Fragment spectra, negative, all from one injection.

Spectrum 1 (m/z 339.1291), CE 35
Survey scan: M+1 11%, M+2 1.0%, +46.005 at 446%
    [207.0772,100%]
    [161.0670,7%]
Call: Ion formula C13H23O10-; adduct and structure open. This scan alone may not settle the call. Some main peaks are unassigned, so the spectrum may be mixed. It comes off at 1297 s.

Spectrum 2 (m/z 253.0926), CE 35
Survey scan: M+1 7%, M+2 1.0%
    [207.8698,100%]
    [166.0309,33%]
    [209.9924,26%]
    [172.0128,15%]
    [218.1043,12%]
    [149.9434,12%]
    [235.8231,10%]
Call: Best ion formula, uncertain: C9H17O8-. Some main peaks are unassigned, so the spectrum may be mixed. It comes off at 1290 s.

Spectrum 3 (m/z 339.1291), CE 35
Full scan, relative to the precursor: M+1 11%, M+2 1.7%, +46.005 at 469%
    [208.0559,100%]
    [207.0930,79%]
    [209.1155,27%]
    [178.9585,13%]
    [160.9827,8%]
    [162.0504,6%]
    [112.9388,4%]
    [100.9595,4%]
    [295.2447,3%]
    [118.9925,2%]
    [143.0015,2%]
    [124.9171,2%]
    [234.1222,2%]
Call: Ion formula C13H23O10-; adduct and structure open. This scan alone may not settle the call. Some main peaks are unassigned, so the spectrum may be mixed. It comes off at 1307 s.

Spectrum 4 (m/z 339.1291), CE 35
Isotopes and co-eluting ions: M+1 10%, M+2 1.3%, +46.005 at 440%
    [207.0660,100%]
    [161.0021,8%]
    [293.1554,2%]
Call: Ion C13H23O10-, likely [M-H]- of C13H24O10; structure open. Likely class: Organooxygen compounds. This scan alone may not settle the call. It comes off at 1295 s.
Peaks: 207.0660 C11H11O4-

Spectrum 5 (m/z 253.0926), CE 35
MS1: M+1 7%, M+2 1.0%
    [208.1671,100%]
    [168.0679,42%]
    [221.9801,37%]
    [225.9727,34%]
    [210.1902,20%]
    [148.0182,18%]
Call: Best ion formula, uncertain: C9H17O8-. Some main peaks are unassigned, so the spectrum may be mixed. It comes off at 1295 s.

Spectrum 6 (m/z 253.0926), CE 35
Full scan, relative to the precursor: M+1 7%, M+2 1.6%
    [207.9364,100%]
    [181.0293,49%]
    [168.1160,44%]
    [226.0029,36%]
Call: Best ion formula, uncertain: C9H17O8-. This scan alone may not settle the call. Some main peaks are unassigned, so the spectrum may be mixed. It comes off at 1293 s.

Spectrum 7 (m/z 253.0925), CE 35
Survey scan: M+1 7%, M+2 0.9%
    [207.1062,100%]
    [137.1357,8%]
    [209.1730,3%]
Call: Best ion formula, uncertain: C9H17O8-. This scan alone may not settle the call. Some main peaks are unassigned, so the spectrum may be mixed. It comes off at 1286 s.

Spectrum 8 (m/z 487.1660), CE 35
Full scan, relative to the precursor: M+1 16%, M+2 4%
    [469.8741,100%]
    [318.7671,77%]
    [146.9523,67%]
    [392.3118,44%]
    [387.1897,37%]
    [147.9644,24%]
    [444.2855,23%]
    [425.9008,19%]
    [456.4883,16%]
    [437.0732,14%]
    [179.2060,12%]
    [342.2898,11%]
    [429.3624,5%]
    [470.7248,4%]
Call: Best ion formula, uncertain: C18H31O15-. This scan alone may not settle the call. Some main peaks are unassigned, so the spectrum may be mixed. It comes off at 1306 s.

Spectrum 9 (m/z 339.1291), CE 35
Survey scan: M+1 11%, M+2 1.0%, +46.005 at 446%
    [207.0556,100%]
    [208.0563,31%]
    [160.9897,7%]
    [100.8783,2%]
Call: Ion formula C13H23O10-; adduct and structure open. This scan alone may not settle the call. Some main peaks are unassigned, so the spectrum may be mixed. It comes off at 1298 s.

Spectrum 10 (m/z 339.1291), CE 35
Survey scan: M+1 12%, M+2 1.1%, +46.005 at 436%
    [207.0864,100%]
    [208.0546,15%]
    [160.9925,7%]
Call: Best ion formula, uncertain: C13H23O10-. It comes off at 1301 s.

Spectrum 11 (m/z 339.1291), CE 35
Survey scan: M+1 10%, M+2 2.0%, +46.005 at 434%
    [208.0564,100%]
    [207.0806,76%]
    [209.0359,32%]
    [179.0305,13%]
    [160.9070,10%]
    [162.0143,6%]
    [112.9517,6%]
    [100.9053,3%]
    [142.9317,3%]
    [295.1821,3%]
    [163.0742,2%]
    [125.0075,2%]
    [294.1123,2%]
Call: Ion formula C13H23O10-; adduct and structure open. This scan alone may not settle the call. Some main peaks are unassigned, so the spectrum may be mixed. It comes off at 1305 s.

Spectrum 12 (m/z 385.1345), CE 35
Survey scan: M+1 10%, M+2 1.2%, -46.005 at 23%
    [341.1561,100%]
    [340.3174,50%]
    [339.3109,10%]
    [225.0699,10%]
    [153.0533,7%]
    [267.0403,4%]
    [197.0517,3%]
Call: Best ion formula, uncertain: C14H25O12-. Another ion of the same compound would help confirm this. Some main peaks are unassigned, so the spectrum may be mixed. It comes off at 1303 s.

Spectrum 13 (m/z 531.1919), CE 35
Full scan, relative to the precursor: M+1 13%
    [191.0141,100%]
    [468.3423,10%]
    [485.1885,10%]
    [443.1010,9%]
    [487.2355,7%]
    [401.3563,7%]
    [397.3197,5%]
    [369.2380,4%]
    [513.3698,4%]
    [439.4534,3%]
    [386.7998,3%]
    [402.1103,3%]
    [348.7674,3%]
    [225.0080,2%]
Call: Candidate ion formulas, none certain: C25H31N4O7S- (42% of fragment height). It comes off at 1291 s.

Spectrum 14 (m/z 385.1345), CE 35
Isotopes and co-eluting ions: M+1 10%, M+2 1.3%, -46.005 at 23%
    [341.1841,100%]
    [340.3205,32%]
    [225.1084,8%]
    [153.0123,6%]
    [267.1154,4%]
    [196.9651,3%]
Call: Best ion formula, uncertain: C14H25O12-. Another ion of the same compound would help confirm this. Some main peaks are unassigned, so the spectrum may be mixed. It comes off at 1302 s.

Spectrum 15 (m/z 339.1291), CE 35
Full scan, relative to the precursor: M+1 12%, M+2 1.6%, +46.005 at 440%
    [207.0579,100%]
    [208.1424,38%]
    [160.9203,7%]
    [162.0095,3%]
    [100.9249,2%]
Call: Ion formula C13H23O10-; adduct and structure open. This scan alone may not settle the call. Some main peaks are unassigned, so the spectrum may be mixed. It comes off at 1299 s.

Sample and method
Listed for the study as a whole: Petroselinum crispum, blank sample
Acquired on: LTQ-FT (Thermo Fisher Scientific)
Run details: treatment: cultivation shelf grown, 15N labeled; organism: Petroselinum crispum; tissue: shoot; cultivar: Paramount
Dataset: LC-MS analysis of parsley
